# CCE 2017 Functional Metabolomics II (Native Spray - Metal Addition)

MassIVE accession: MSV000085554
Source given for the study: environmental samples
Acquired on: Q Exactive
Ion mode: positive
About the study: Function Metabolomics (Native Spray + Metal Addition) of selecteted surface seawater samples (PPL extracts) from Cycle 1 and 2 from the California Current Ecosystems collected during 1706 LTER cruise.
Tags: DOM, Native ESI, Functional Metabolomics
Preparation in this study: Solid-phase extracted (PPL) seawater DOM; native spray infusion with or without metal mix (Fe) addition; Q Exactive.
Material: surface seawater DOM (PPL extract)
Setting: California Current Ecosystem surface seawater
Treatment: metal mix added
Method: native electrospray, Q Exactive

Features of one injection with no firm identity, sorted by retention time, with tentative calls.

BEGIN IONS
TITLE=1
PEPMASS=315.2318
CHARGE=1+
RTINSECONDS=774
81.0706 214 C6H9+
91.0549 213 C7H7+
93.0704 197 C7H9+
95.0858 175 C7H11+
117.0702 492 C9H9+ (loss of C12H22O2)
119.0860 198 C9H11+ (loss of C12H20O2)
121.1015 239 C9H13+ (loss of C12H18O2)
131.0855 371 C10H11+ (loss of C11H20O2)
145.1012 256 C11H13+ (loss of C10H18O2)
159.1169 183 C12H15+ (loss of C9H16O2)
203.1278 206
265.1951 258 C20H25+ (loss of CH6O2)
283.2057 321 C20H27O+ (loss of CH4O)
315.2321 999 C21H31O2+ precursor
END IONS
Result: A weak lead: FA 20:5;O methyl ester, C21H32O3, [M+H-H2O]+.

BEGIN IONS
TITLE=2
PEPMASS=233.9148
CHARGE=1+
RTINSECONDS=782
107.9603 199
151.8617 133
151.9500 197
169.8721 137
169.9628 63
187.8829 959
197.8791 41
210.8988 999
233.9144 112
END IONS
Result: Likely inorganic or metal-containing ion.

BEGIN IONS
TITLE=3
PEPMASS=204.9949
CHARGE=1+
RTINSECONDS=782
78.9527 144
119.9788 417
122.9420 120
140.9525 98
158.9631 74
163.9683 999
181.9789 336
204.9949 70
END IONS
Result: Likely inorganic or metal-containing ion.

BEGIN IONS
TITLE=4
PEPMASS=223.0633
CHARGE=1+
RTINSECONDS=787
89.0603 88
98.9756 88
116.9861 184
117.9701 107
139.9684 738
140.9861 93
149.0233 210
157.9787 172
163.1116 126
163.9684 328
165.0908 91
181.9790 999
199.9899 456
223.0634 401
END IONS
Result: Small ions: 89.0603 C4H9O2+.

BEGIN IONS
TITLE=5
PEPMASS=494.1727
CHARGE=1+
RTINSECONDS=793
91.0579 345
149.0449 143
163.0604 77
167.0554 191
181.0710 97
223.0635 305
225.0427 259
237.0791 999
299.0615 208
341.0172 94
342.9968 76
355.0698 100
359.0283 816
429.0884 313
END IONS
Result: Likely siloxane background ion.

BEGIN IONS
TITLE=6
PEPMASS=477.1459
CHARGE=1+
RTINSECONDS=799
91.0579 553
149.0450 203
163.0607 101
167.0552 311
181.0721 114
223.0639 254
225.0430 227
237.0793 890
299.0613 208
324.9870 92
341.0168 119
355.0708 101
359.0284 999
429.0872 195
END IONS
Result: Likely siloxane background ion.

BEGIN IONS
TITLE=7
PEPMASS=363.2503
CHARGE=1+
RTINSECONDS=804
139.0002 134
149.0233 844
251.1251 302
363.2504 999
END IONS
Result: The ion is C20H36NaO4+.

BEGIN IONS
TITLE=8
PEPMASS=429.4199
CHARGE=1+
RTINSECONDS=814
81.0705 220 C6H9+
91.0579 65
95.0861 210 C7H11+
109.1016 158 C8H13+
123.1170 95 C9H15+
135.1170 120 C10H15+
137.1326 165 C10H17+
138.1276 133 C9H16N+
140.1432 143 C9H18N+
149.1324 117 C11H17+
208.2060 332 C14H26N+
276.2685 999
359.0293 122
429.4207 754 C29H53N2+ precursor
END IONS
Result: The ion is C29H53N2+.

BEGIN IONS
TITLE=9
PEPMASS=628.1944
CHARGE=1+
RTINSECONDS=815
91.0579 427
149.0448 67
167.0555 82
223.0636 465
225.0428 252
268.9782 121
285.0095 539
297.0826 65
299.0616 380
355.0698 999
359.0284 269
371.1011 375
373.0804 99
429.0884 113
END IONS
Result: Likely siloxane background ion.

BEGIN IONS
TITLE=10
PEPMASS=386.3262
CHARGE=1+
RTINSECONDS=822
77.9318 43
77.9364 55
77.9410 50
77.9451 57
99.0082 999 C4H3O3+
117.0185 999 C4H5O4+
181.0709 50
311.6860 56
311.7258 95
311.7617 136
311.7933 104
END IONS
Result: C22H44NO4+; most likely C22H40O4 as [M+NH4]+. No structure assigned. Class: Fatty Acyls. This scan alone may not settle the call.
Chance of each structure for C22H40O4 [M+NH4]+: Octadecyl fumarate, CCCCCCCCCCCCCCCCCCOC(=O)C=CC(=O)O, p=0.40 | dinonyl (Z)-but-2-enedioate, CCCCCCCCCOC(=O)C=CC(=O)OCCCCCCCCC, p=0.04 | 4-O-decyl 1-O-octyl (E)-but-2-enedioate, CCCCCCCCCCOC(=O)C=CC(=O)OCCCCCCCC, p=0.03 | bis(7-methyloctyl) (Z)-but-2-enedioate, CC(C)CCCCCCOC(=O)C=CC(=O)OCCCCCCC(C)C, p=0.03 | 1-O-decyl 4-O-octan-2-yl (E)-but-2-enedioate, CCCCCCCCCCOC(=O)C=CC(=O)OC(C)CCCCCC, p=0.03 | something else, p=0.47

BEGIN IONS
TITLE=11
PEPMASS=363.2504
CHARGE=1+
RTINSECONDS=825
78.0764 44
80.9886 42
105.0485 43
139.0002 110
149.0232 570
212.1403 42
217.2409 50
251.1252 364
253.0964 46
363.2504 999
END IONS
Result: C20H36NaO4+; most likely C20H36O4 as [M+Na]+. No structure assigned.

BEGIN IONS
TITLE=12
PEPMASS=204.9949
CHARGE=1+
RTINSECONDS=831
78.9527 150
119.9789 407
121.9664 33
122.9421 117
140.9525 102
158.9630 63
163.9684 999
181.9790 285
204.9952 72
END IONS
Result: Likely inorganic or metal-containing ion.

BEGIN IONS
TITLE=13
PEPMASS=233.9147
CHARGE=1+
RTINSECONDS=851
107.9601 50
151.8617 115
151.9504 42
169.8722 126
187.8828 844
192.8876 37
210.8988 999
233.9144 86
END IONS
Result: Likely inorganic or metal-containing ion.

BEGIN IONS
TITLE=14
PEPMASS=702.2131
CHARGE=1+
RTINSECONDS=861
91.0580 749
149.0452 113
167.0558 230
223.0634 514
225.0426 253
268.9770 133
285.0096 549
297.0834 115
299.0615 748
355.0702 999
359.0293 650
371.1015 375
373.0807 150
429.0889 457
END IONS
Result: Likely siloxane background ion.

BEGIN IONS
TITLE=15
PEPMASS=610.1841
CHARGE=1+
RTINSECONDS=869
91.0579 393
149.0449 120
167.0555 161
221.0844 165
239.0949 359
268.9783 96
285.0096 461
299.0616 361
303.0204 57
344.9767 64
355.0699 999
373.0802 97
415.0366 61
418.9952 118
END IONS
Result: Likely siloxane background ion.

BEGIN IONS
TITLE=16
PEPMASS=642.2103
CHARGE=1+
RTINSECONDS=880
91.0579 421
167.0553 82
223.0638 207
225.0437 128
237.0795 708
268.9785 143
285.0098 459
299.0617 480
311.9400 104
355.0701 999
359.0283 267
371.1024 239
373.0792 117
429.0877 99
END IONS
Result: Likely siloxane background ion.

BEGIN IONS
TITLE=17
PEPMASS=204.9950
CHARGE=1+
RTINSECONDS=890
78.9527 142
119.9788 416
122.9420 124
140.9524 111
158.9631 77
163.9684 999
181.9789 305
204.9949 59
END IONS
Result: Likely inorganic or metal-containing ion.

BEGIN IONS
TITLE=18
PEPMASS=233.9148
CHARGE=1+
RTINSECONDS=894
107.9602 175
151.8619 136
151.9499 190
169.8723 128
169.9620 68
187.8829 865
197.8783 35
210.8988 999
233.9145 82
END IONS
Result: Likely inorganic or metal-containing ion.

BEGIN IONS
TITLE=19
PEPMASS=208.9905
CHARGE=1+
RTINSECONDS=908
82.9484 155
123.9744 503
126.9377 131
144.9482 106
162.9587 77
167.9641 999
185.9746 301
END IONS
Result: Likely inorganic or metal-containing ion.

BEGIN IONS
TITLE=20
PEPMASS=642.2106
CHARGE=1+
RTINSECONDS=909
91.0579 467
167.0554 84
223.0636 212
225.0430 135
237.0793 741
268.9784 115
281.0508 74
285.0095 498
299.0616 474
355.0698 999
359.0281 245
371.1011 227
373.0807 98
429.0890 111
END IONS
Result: Likely siloxane background ion.

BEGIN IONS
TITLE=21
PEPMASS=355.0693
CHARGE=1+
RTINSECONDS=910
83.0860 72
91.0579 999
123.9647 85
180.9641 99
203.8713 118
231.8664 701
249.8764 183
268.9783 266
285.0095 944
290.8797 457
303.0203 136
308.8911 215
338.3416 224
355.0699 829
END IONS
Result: Small ions: 83.0860 C6H11+.

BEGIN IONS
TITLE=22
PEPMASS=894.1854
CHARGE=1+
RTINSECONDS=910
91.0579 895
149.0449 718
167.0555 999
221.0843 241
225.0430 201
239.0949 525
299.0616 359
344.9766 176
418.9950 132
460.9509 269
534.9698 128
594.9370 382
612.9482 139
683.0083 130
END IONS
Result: Likely siloxane background ion.

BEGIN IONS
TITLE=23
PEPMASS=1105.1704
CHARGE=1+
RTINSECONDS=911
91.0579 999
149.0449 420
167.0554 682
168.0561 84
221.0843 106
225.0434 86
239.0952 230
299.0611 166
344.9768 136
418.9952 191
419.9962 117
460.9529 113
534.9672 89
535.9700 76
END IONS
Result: Likely siloxane background ion.

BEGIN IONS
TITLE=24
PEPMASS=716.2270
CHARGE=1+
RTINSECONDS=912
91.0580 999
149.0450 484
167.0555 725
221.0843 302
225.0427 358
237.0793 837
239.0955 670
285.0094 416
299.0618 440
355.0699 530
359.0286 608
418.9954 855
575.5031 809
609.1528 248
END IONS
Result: Likely siloxane background ion.

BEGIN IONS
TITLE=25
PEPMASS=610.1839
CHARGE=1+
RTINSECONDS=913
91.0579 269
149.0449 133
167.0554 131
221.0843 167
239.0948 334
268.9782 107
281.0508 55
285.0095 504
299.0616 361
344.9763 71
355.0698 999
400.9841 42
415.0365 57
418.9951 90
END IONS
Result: Likely siloxane background ion.

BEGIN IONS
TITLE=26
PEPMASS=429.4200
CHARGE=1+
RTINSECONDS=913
81.0705 240 C6H9+
95.0860 180 C7H11+
107.0859 68 C8H11+
109.1015 148 C8H13+
121.1014 69 C9H13+
123.1170 77 C9H15+
135.1169 98 C10H15+
137.1325 151 C10H17+
138.1277 136 C9H16N+
140.1434 137 C9H18N+
149.1325 127 C11H17+
208.2059 362 C14H26N+
276.2685 999
429.4203 729 C29H53N2+ precursor
END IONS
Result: The ion is C29H53N2+.

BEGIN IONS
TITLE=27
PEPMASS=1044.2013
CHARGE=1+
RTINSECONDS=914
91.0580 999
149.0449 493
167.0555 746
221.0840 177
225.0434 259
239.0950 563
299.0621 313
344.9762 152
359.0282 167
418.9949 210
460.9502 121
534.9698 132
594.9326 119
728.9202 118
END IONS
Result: Likely siloxane background ion.

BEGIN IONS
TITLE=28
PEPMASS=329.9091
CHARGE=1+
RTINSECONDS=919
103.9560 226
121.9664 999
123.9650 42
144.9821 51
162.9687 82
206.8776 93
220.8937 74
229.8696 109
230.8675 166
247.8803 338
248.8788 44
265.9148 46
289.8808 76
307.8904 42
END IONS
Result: Likely inorganic or metal-containing ion.

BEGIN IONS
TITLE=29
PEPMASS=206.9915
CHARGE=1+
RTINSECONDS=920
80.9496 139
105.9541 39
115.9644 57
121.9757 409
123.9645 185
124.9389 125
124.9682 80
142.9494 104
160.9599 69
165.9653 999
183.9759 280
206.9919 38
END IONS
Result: Likely inorganic or metal-containing ion.
